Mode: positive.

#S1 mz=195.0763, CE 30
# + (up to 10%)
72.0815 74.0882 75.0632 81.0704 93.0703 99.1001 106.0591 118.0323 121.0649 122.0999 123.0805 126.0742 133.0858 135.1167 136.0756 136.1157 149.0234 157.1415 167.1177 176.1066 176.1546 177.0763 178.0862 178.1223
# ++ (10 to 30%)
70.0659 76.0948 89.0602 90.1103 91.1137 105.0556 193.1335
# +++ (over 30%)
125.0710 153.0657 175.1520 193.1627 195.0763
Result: Ion formula probably C9H11N2O3+. The spectrum may be mixed. RT 3.8 min.

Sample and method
Sample origin: Mus musculus gut microbiota
Acquired on: Thermo Q Exactive Orbitrap
Run details: dose: 4 g/L; treatment: 13C-inulin; method: HILIC positive mode; time: 24 h; material: culture medium of fecal microbiota; chromatography: HILIC; SeQuant ZIC-HILIC (150 x 2.1mm, 5um)
Data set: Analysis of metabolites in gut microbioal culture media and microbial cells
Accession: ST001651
